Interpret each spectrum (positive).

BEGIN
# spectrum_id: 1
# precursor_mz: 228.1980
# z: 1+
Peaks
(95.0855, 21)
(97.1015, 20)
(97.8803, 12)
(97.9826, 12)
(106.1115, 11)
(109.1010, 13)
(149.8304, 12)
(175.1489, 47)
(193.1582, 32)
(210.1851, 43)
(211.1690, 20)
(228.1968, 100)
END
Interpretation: By mass alone: 97.1015 C7H13+. Formula: undetermined. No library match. RT 196 s.

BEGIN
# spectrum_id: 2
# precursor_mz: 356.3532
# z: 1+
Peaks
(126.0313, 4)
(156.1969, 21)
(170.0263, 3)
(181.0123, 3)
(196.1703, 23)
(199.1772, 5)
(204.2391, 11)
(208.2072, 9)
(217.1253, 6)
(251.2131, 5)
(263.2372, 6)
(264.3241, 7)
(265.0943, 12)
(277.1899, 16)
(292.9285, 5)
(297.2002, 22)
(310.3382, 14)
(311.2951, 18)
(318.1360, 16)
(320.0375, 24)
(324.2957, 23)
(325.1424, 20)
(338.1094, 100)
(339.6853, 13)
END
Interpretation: Tentative composition C22H46NO2+. Much of the strong signal is not assigned to this ion. RT 185 s.

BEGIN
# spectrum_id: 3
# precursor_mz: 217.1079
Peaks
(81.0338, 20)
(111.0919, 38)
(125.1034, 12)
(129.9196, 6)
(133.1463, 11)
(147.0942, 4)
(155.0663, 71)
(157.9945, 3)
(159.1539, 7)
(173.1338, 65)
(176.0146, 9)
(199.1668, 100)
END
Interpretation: By mass alone: 111.0919 C6H11N2+, 81.0338 C5H5O+. Formula: undetermined. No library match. RT 256 s.

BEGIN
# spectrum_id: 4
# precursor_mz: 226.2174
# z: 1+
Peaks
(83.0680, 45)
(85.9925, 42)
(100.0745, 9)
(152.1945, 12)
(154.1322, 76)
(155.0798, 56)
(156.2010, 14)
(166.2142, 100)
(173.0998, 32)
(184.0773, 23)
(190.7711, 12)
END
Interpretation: Tentative composition C14H28NO+. Possibly formed in the source. Much of the strong signal is not assigned to this ion. RT 194 s.

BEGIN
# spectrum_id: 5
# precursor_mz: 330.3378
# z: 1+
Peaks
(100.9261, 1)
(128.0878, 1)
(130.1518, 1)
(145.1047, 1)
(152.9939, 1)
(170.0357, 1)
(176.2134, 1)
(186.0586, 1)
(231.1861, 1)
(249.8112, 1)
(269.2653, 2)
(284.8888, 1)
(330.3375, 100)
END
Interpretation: Composition C20H44NO2+; not identified further. A better scan would help confirm this. RT 236 s.

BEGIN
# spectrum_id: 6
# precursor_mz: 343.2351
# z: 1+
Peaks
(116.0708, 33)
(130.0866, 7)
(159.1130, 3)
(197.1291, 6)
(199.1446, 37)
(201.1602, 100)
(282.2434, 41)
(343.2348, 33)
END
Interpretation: By mass alone: 130.0866 C6H12NO2+, 116.0708 C5H10NO2+. Formula: undetermined. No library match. RT 179 s.

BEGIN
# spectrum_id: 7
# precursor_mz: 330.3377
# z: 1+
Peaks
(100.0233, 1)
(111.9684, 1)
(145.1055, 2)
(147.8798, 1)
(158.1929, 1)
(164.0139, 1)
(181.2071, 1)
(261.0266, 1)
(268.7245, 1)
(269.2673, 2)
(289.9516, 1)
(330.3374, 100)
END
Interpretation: Tentative composition C20H44NO2+. A better scan would help confirm this. RT 223 s.

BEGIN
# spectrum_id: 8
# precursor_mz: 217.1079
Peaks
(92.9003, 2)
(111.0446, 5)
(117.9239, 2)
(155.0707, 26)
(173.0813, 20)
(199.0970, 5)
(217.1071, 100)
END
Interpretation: Losses from the precursor: H2O to 199.0970. Formula candidates: C10H17O5+ (score 0.88, explains 83%). The first would be C10H16O5 as [M+H]+. Assuming C10H17O5+: assigned ions: 199.0970 C10H15O4+, 173.0813 C8H13O4+, 155.0707 C8H11O3+, 111.0446 C6H7O2+. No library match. RT 199 s.

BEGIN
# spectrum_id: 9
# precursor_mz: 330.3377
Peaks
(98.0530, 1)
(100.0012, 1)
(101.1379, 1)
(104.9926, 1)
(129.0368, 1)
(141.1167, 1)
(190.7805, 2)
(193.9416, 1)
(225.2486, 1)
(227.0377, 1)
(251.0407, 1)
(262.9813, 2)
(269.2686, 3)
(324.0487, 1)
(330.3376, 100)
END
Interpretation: Tentative composition C20H44NO2+. A better scan would help confirm this. RT 180 s.

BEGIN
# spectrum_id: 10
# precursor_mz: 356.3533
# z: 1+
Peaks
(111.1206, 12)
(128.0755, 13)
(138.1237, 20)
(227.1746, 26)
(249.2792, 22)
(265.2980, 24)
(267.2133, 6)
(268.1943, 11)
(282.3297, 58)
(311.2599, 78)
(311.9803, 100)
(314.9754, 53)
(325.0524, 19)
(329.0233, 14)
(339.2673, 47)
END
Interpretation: Tentative composition C22H46NO2+. Much of the strong signal is not assigned to this ion. RT 249 s.

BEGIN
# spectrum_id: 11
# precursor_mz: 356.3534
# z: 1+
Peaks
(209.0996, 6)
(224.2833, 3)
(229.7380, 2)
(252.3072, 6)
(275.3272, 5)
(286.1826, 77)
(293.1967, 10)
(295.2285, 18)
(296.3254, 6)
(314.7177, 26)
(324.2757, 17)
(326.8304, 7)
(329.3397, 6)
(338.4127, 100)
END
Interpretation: Composition C22H46NO2+; not identified further. A better scan would help confirm this. Much of the strong signal is not assigned to this ion. RT 195 s.

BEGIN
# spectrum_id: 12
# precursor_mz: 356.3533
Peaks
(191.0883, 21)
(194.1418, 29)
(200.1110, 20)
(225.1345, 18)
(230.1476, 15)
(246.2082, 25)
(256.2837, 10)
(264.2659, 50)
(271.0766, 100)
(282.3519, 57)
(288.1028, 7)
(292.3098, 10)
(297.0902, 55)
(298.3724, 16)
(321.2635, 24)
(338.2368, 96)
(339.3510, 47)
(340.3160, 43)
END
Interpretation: Tentative composition C22H46NO2+. A better scan would help confirm this. Much of the strong signal is not assigned to this ion. RT 228 s.

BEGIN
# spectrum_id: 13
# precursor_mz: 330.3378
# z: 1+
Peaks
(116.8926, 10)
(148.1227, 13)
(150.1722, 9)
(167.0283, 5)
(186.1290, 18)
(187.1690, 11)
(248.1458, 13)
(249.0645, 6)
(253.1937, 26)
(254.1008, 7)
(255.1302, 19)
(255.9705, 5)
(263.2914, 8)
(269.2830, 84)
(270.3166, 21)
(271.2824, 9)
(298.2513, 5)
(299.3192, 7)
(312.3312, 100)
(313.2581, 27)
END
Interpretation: Tentative composition C20H44NO2+. A better scan would help confirm this. RT 237 s.

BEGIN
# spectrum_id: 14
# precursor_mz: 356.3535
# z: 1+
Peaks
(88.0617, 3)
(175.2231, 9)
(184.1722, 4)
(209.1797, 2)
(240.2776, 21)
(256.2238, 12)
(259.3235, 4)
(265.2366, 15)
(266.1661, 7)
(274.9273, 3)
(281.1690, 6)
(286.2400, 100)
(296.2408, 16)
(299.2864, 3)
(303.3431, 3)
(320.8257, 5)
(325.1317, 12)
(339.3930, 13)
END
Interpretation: Tentative composition C22H46NO2+. A better scan would help confirm this. Much of the strong signal is not assigned to this ion. RT 207 s.

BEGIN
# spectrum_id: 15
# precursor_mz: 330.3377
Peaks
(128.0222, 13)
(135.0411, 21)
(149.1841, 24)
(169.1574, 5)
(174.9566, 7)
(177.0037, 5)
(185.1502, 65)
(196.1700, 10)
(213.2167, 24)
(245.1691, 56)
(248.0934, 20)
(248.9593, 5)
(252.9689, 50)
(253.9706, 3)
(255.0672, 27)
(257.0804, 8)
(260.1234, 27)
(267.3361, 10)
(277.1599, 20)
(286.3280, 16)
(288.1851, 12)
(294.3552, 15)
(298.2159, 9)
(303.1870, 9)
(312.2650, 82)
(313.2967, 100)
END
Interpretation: Tentative composition C20H44NO2+. A better scan would help confirm this. Much of the strong signal is not assigned to this ion. RT 180 s.

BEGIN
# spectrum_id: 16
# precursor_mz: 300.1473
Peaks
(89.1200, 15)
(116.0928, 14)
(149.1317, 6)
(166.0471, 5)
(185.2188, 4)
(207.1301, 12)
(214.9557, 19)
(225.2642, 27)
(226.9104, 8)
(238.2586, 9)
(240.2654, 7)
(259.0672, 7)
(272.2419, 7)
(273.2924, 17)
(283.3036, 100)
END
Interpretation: Tentative composition C14H23ClN3O2+. A better scan would help confirm this. Much of the strong signal is not assigned to this ion. RT 252 s.

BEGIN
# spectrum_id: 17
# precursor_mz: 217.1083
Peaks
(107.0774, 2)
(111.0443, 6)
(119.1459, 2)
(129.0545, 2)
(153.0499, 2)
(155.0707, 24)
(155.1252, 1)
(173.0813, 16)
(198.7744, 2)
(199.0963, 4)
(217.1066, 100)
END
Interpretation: By mass alone: 173.0813 C8H13O4+, 155.0707 C8H11O3+, 129.0545 C6H9O3+, 111.0443 C6H7O2+. Formula: undetermined. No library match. RT 173 s.

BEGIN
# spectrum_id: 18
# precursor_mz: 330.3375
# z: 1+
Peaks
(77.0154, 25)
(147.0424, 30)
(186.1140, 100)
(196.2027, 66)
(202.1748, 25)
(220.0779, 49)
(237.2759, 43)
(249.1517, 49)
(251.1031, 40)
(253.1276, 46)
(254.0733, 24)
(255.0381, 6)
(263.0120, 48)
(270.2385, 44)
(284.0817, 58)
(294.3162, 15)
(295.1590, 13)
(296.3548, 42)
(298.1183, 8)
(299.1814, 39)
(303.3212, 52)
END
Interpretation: Tentative composition C20H44NO2+. Much of the strong signal is not assigned to this ion. RT 247 s.

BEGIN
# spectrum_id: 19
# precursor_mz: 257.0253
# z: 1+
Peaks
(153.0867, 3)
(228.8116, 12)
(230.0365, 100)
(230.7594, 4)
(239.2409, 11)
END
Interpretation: Tentative composition C11H11Cl2N2O+. A better scan would help confirm this. Much of the strong signal is not assigned to this ion. RT 199 s.

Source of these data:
Source: Homo sapiens
MS platform: LTQ Orbitrap Velos
Study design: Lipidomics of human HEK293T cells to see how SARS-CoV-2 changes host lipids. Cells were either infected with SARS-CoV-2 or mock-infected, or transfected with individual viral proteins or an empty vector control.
Time: 48 h
Material: cells
Strain: HEK293T
Treatment: viral protein NSP2 plasmid
Study: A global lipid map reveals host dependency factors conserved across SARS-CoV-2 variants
